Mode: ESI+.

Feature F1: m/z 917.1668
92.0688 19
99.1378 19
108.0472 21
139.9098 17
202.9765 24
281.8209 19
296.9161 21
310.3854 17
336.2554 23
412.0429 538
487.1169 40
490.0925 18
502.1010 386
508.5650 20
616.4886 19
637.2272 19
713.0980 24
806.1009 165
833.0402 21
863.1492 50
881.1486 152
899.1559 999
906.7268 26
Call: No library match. No formula scored well. Precursor loses H2O to 899.1559, 2 H2O to 881.1486. Eluted at 3.1 min.

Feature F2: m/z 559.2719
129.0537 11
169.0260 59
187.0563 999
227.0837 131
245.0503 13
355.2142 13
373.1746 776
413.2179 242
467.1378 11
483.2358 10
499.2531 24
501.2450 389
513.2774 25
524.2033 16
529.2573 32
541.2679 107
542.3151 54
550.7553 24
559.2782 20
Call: Tentative composition C27H43O12+. Another ion of the same compound would help confirm this. Some main peaks are unassigned, so the spectrum may be mixed. Eluted at 10.1 min.

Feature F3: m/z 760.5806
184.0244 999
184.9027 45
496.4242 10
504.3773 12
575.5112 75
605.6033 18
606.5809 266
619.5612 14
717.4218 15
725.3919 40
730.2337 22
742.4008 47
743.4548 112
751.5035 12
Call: Ion formula C42H83NO8P+; adduct and structure open. A better scan would help confirm this. Eluted at 11.9 min.

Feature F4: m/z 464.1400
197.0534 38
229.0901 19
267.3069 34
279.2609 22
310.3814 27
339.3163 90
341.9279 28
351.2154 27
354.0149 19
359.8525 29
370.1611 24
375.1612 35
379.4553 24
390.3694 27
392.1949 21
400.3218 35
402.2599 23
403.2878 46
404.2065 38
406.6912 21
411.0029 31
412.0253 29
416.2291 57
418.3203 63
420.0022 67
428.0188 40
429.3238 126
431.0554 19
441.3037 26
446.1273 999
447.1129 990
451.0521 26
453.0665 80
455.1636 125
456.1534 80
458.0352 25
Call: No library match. No formula scored well. Precursor loses NH3 to 447.1129. Eluted at 1.1 min.

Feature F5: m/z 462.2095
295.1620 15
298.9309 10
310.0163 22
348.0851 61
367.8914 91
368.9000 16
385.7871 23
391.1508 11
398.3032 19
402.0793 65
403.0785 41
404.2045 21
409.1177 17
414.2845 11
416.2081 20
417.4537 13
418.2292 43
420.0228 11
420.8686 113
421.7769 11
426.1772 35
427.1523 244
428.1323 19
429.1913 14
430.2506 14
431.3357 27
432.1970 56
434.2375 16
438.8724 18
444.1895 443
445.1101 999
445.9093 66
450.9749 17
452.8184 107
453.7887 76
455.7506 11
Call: Tentative composition C24H32NO8+. Another ion of the same compound would help confirm this. Some main peaks are unassigned, so the spectrum may be mixed. Eluted at 7.0 min.

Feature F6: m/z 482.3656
97.0644 57 C6H9O+
99.0800 259 C6H11O+
101.0953 54 C6H13O+
109.9293 17
115.0748 403 C6H11O2+
117.0905 136 C6H13O2+
154.9896 15
157.1214 999 C9H17O2+
175.1321 30
194.0597 22
215.1621 28
269.2373 16
316.0789 16
386.2833 19
435.2639 31
445.2785 19
Call: Ion C24H52NO8+, likely [M+NH4]+ of C24H48O8; structure open. Confidence 0.85. Eluted at 11.3 min.
Structure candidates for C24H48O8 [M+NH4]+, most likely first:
  C=CCOCC(C)OCC(C)OCC(C)OCC(C)OCC(C)OCC(C)OCC(C)O (in silico) (0.18)
  C=CCOC(C)COC(C)COC(C)COC(C)COC(C)COC(C)COC(C)CO (in silico) (0.03)
  not listed (0.79)

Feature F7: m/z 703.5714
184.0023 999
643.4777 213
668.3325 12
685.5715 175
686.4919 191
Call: Tentative composition C39H80N2O6P+. Eluted at 12.2 min.

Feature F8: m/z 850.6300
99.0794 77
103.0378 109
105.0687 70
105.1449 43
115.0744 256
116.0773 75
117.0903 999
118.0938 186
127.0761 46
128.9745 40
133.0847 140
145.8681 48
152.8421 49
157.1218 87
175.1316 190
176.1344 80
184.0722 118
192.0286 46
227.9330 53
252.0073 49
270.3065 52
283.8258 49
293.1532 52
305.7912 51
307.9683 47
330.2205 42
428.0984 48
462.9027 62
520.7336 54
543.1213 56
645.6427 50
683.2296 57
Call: Tentative composition C42H90NO15+. The selected precursor is its M+2 isotope peak. Confidence 0.60. Eluted at 12.7 min.

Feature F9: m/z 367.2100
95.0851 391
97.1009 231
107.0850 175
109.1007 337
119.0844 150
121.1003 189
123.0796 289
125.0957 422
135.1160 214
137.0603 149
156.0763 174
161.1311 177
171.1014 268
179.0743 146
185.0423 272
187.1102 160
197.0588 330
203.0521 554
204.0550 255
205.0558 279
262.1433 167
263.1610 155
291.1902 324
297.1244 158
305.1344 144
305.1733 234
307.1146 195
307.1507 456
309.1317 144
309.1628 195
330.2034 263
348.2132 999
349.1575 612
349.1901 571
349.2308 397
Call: Tentative composition C20H31O6+. Another ion of the same compound would help confirm this. Eluted at 0.5 min.

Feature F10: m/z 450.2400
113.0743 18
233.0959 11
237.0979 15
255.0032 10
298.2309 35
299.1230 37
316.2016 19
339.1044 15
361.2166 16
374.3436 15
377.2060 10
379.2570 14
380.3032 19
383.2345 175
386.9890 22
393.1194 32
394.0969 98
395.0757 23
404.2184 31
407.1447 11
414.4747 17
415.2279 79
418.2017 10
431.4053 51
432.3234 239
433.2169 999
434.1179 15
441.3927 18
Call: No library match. Candidate ion formulas, none certain: C28H33FNO3+ (score 0.21, explains 45%). Eluted at 10.2 min.

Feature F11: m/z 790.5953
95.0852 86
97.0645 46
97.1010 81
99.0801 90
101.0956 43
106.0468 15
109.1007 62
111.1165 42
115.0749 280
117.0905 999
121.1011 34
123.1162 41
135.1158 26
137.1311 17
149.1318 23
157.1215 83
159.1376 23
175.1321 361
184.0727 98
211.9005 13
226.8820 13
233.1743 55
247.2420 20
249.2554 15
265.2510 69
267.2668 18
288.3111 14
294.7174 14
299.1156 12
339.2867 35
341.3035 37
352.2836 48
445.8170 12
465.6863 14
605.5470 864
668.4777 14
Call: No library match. No formula scored well. Low-mass fragments fit 157.1215 C9H17O2+, 117.0905 C6H13O2+, 115.0749 C6H11O2+, 109.1007 C8H13+, 99.0801 C6H11O+, 97.1010 C7H13+, 95.0852 C7H11+. Eluted at 12.1 min.

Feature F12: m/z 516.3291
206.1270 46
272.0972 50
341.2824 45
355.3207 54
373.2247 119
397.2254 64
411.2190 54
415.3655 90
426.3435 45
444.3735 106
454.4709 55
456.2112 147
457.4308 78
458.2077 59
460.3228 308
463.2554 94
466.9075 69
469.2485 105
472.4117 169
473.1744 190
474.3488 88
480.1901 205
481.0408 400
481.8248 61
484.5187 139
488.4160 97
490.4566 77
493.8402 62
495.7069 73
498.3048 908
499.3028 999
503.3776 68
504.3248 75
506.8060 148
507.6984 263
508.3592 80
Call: Tentative composition C30H46NO6+. Some main peaks are unassigned, so the spectrum may be mixed. Eluted at 3.1 min.

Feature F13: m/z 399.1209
119.0851 107 C9H11+
133.0643 36
187.1321 11
195.1007 20
213.0538 991 C13H9O3+ (loss of C12H10O2)
285.1388 17
299.1007 12
399.1211 999 precursor
Call: Tentative composition C25H19O5+. Confidence 0.66. Eluted at 10.3 min.
Structure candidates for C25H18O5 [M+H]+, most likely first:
  bis[4-(4-hydroxyphenoxy)phenyl]methanone, O=C(c1ccc(Oc2ccc(O)cc2)cc1)c1ccc(Oc2ccc(O)cc2)cc1 (0.24)
  bis[4-hydroxy-2-(4-hydroxyphenyl)phenyl]methanone, O=C(c1ccc(O)cc1-c1ccc(O)cc1)c1ccc(O)cc1-c1ccc(O)cc1 (0.09)
  bis[4-(3-hydroxyphenoxy)phenyl]methanone, O=C(c1ccc(Oc2cccc(O)c2)cc1)c1ccc(Oc2cccc(O)c2)cc1 (0.07)
  bis[4-(2-hydroxyphenoxy)phenyl]methanone, O=C(c1ccc(Oc2ccccc2O)cc1)c1ccc(Oc2ccccc2O)cc1 (0.05)
  bis[3-hydroxy-2-(4-hydroxyphenyl)phenyl]methanone, O=C(c1cccc(O)c1-c1ccc(O)cc1)c1cccc(O)c1-c1ccc(O)cc1 (0.04)
  not listed (0.51)

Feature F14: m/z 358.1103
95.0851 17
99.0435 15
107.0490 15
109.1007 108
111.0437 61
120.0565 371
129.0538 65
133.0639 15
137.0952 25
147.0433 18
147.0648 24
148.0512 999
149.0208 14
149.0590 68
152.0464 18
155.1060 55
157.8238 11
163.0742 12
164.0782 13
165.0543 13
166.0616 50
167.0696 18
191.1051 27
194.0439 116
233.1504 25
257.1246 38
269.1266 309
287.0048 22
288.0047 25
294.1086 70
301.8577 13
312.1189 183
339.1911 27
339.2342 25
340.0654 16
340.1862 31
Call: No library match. No formula scored well. Low-mass fragments fit 155.1060 C9H15O2+, 111.0437 C6H7O2+, 109.1007 C8H13+. Eluted at 9.6 min.

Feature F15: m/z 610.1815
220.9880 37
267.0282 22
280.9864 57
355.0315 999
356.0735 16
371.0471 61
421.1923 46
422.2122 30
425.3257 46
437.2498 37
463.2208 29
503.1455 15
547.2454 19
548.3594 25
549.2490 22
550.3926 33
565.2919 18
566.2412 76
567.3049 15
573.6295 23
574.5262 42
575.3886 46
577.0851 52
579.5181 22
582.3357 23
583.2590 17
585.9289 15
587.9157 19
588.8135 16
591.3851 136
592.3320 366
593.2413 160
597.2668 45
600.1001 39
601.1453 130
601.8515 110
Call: Reads as siloxane background ion. A better scan would help confirm this. Confidence 0.93. Eluted at 0.4 min.

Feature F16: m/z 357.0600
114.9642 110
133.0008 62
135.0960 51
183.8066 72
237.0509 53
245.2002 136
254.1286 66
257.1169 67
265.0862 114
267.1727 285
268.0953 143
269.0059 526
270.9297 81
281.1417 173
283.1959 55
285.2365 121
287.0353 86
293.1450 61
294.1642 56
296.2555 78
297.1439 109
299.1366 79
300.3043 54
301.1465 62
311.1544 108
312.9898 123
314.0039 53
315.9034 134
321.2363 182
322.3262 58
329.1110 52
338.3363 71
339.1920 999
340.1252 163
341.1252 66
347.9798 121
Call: Reads as inorganic or metal-containing ion. A better scan would help confirm this. Confidence 0.78. Eluted at 0.1 min.

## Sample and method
Sample origin: Homo sapiens
MS platform: LTQ Orbitrap Velos
Preparation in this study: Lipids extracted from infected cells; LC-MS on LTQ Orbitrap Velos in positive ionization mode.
Time: 48 h post-infection
Dose: MOI 5
Method: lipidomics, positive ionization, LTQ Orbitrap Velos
Treatment: icSARS-CoV infection
Strain: 2B4
Material: cells
Title: Lipidomics charactarization of SARS infected 2B4 cells positive ionization
Keywords: proteomics
Accession: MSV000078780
